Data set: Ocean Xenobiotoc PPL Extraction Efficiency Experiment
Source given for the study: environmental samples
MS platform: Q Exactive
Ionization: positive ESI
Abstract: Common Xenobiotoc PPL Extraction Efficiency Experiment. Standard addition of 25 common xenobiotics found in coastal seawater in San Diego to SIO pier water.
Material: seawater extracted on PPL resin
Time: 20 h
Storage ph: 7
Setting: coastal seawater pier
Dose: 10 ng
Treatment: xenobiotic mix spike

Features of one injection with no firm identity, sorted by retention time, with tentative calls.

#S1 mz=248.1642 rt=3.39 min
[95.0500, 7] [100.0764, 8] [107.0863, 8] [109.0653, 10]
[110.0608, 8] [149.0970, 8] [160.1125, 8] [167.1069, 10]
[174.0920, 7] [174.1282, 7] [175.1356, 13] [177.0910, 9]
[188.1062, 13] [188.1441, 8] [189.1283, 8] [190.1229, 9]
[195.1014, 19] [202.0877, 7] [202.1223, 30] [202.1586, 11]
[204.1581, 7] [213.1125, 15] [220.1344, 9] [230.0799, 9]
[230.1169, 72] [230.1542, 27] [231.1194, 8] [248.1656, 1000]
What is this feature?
The ion is C15H22NO2+.
Assigned peaks: 95.0500 C6H7O+; 100.0764 C5H10NO+; 107.0863 C8H11+; 109.0653 C7H9O+; 110.0608 C6H8NO+; 149.0970 C10H13O+; 160.1125 C11H14N+; 167.1069 C10H15O2+; 174.0920 C11H12NO+; 174.1282 C12H16N+; 175.1356 C12H17N+•; 177.0910 C11H13O2+; 188.1441 C13H18N+; 189.1283 C13H17O+; 190.1229 C12H16NO+; 202.1223 C13H16NO+; 202.1586 C14H20N+; 220.1344 C13H18NO2+; 230.1542 C15H20NO+; 248.1656 C15H22NO2+ precursor

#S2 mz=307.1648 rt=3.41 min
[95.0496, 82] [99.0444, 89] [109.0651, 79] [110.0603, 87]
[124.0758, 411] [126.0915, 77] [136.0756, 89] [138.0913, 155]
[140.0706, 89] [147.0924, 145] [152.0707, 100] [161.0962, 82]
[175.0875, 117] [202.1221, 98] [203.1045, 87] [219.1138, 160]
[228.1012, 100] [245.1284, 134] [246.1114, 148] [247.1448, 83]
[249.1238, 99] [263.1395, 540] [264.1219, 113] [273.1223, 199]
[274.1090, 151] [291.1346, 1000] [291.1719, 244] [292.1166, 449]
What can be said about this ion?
Best ion formula, uncertain: C16H23N2O4+. This ion alone may not settle the call.
Assigned peaks: 95.0496 C6H7O+; 99.0444 C5H7O2+; 109.0651 C7H9O+; 110.0603 C6H8NO+; 124.0758 C7H10NO+; 126.0915 C7H12NO+; 136.0756 C8H10NO+; 138.0913 C8H12NO+; 140.0706 C7H10NO2+; 147.0924 C9H11N2+; 152.0707 C8H10NO2+; 161.0962 C11H13O+; 175.0875 C10H11N2O+; 202.1221 C13H16NO+; 219.1138 C12H15N2O2+; 245.1284 C14H17N2O2+; 247.1448 C14H19N2O2+; 249.1238 C13H17N2O3+; 263.1395 C14H19N2O3+; 291.1346 C15H19N2O4+

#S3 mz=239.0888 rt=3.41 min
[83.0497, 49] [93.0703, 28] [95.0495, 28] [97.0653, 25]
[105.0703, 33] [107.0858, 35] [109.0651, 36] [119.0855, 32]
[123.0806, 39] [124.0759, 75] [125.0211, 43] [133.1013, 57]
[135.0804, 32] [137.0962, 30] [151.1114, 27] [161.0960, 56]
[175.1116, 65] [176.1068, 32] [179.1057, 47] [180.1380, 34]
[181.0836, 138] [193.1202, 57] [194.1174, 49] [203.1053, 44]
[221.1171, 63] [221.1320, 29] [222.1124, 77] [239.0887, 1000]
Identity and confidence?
Ion C10H16NaO5+, likely [M+Na]+ of C10H16O5; structure open. This scan alone may not settle the call.
Assigned peaks: 83.0497 C5H7O+; 93.0703 C7H9+; 95.0495 C6H7O+; 97.0653 C6H9O+; 105.0703 C8H9+; 107.0858 C8H11+; 109.0651 C7H9O+; 119.0855 C9H11+; 125.0211 C4H6NaO3+; 135.0804 C9H11O+; 137.0962 C9H13O+; 181.0836 C8H14NaO3+; 239.0887 C10H16NaO5+ precursor

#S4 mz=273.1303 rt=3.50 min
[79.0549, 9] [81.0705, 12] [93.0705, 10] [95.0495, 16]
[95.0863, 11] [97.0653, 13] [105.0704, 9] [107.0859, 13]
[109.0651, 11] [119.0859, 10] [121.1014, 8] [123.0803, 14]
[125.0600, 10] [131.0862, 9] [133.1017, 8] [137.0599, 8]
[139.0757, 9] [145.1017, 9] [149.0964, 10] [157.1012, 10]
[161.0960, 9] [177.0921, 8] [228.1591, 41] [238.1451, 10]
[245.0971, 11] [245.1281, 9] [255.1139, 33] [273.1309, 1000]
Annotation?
Ion C11H22NaO6+, likely [M+Na]+ of C11H22O6; structure open. This ion alone may not settle the call.
Assigned peaks: 79.0549 C6H7+; 81.0705 C6H9+; 93.0705 C7H9+; 95.0495 C6H7O+; 95.0863 C7H11+; 97.0653 C6H9O+; 105.0704 C8H9+; 107.0859 C8H11+; 109.0651 C7H9O+; 119.0859 C9H11+; 125.0600 C7H9O2+; 131.0862 C10H11+; 137.0599 C8H9O2+; 139.0757 C8H11O2+; 145.1017 C11H13+; 149.0964 C10H13O+; 177.0921 C11H13O2+; 273.1309 C11H22NaO6+ precursor

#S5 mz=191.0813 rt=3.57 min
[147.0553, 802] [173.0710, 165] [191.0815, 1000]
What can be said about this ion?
Best ion formula, uncertain: C10H11N2O2+.
Assigned peaks: 147.0553 C8H7N2O+; 173.0710 C10H9N2O+; 191.0815 C10H11N2O2+ precursor

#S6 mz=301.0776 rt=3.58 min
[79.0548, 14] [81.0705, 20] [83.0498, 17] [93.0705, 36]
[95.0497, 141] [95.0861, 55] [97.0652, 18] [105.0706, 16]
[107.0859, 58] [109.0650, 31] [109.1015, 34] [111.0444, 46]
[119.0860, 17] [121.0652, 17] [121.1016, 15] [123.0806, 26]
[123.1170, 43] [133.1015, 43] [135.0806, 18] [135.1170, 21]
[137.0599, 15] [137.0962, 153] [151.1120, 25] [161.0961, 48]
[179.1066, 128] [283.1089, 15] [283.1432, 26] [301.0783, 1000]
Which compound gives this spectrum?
By mass alone: 137.0962 C9H13O+, 135.0806 C9H11O+, 97.0652 C6H9O+, 95.0861 C7H11+, 95.0497 C6H7O+, 93.0705 C7H9+, 81.0705 C6H9+, 79.0548 C6H7+. Formula: undetermined. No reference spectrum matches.

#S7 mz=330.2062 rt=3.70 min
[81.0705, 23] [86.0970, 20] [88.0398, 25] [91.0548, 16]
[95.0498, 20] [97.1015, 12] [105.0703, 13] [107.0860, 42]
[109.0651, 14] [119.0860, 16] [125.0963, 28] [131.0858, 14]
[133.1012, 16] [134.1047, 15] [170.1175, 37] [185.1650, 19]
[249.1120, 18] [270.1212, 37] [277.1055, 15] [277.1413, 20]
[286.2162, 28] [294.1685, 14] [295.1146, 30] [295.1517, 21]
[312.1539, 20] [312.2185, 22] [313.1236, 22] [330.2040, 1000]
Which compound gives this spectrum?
Precursor loses CO2 to 286.2162. By mass alone: 170.1175 C9H16NO2+, 131.0858 C10H11+, 125.0963 C8H13O+, 119.0860 C9H11+, 109.0651 C7H9O+, 107.0860 C8H11+, 105.0703 C8H9+, 97.1015 C7H13+, 95.0498 C6H7O+, 91.0548 C7H7+, 88.0398 C3H6NO2+, 86.0970 C5H12N+, 81.0705 C6H9+. Formula: undetermined. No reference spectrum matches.

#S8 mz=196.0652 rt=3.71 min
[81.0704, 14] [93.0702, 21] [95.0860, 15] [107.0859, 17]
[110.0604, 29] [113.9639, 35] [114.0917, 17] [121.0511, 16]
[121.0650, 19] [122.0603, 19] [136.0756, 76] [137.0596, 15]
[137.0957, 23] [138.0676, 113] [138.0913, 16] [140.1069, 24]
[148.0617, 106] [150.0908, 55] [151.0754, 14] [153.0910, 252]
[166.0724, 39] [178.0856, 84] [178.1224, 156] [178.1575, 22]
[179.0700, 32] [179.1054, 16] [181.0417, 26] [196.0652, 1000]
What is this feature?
Ion C7H10N5S+, likely [M+H]+ of C7H9N5S; structure open.

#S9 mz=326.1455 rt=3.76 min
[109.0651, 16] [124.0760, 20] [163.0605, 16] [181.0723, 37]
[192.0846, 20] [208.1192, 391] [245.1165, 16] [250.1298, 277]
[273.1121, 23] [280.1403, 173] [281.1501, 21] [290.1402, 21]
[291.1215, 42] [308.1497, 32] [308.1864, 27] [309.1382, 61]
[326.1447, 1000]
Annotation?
Precursor loses CH2O2 to 280.1403. By mass alone: 124.0760 C7H10NO+. Formula: undetermined. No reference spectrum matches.

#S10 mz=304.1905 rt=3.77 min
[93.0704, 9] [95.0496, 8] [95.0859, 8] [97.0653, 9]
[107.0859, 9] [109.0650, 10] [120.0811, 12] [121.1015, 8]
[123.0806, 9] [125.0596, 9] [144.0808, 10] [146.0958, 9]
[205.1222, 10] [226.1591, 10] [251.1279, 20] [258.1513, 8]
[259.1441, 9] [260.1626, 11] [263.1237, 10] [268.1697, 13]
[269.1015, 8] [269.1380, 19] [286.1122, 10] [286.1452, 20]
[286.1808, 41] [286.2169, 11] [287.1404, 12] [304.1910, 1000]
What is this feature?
Best ion formula, uncertain: C18H26NO3+.
Assigned peaks: 93.0704 C7H9+; 95.0496 C6H7O+; 95.0859 C7H11+; 97.0653 C6H9O+; 107.0859 C8H11+; 109.0650 C7H9O+; 120.0811 C8H10N+; 125.0596 C7H9O2+; 144.0808 C10H10N+; 146.0958 C10H12N+; 205.1222 C13H17O2+; 226.1591 C16H20N+; 268.1697 C18H22NO+; 286.1808 C18H24NO2+; 304.1910 C18H26NO3+ precursor

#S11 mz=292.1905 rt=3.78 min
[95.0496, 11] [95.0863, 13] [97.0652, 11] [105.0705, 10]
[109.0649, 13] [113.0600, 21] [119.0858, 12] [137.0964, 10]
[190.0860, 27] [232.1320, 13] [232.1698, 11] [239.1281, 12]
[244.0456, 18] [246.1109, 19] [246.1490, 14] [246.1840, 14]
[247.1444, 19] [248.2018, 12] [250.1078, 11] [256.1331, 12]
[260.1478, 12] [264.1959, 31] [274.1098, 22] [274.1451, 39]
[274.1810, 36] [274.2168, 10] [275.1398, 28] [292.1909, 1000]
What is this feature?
Best ion formula, uncertain: C17H26NO3+.
Assigned peaks: 95.0496 C6H7O+; 95.0863 C7H11+; 97.0652 C6H9O+; 105.0705 C8H9+; 109.0649 C7H9O+; 113.0600 C6H9O2+; 119.0858 C9H11+; 137.0964 C9H13O+; 190.0860 C11H12NO2+; 232.1698 C15H22NO+; 246.1490 C15H20NO2+; 248.2018 C16H26NO+; 264.1959 C16H26NO2+; 274.1810 C17H24NO2+; 292.1909 C17H26NO3+ precursor

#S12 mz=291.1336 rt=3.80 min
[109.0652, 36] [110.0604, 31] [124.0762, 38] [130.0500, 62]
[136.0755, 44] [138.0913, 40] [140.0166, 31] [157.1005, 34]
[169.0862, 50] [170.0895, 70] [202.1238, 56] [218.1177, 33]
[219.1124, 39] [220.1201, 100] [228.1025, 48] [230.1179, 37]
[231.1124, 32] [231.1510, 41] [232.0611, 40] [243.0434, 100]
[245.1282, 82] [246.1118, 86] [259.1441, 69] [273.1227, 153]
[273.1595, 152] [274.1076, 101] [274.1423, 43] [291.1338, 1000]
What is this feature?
The ion is C15H19N2O4+.
Assigned peaks: 109.0652 C7H9O+; 110.0604 C6H8NO+; 124.0762 C7H10NO+; 130.0500 C5H8NO3+; 136.0755 C8H10NO+; 138.0913 C8H12NO+; 169.0862 C9H13O3+; 202.1238 C13H16NO+; 218.1177 C13H16NO2+; 219.1124 C12H15N2O2+; 220.1201 C12H16N2O2+•; 228.1025 C14H14NO2+; 230.1179 C14H16NO2+; 231.1124 C13H15N2O2+; 232.0611 C12H10NO4+; 245.1282 C14H17N2O2+; 274.1076 C15H16NO4+; 291.1338 C15H19N2O4+ precursor

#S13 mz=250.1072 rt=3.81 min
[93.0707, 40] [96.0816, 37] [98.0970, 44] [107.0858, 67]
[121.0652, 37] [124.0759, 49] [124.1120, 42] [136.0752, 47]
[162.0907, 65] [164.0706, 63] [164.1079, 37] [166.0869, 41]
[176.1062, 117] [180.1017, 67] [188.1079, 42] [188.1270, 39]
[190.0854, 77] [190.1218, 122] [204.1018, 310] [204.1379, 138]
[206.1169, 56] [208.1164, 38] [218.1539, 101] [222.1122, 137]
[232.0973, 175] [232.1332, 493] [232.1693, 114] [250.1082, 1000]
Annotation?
The ion is C13H16NO4+.

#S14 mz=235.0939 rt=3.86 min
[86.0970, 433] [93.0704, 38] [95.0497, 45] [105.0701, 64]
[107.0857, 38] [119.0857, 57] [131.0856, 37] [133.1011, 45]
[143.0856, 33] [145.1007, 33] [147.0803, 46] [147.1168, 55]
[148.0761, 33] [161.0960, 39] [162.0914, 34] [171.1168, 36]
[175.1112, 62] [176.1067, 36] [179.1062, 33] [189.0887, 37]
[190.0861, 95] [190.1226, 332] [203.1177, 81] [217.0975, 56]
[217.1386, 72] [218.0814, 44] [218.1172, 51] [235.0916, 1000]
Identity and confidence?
By mass alone: 162.0914 C10H12NO+, 119.0857 C9H11+, 107.0857 C8H11+, 105.0701 C8H9+, 95.0497 C6H7O+, 93.0704 C7H9+. Formula: undetermined. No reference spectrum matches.

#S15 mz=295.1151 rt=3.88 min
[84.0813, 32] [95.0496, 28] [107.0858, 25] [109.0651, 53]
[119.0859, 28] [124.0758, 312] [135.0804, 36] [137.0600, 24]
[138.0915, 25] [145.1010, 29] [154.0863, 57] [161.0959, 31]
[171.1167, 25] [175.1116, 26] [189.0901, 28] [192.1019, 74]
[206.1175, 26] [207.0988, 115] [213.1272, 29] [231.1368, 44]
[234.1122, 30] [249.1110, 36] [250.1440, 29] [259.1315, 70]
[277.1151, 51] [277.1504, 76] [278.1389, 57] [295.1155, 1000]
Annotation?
Precursor loses CH2O2 to 249.1110. By mass alone: 171.1167 C13H15+, 154.0863 C8H12NO2+, 145.1010 C11H13+, 138.0915 C8H12NO+, 137.0600 C8H9O2+, 135.0804 C9H11O+, 124.0758 C7H10NO+, 119.0859 C9H11+, 109.0651 C7H9O+, 107.0858 C8H11+, 95.0496 C6H7O+, 84.0813 C5H10N+. Formula: undetermined. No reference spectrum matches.
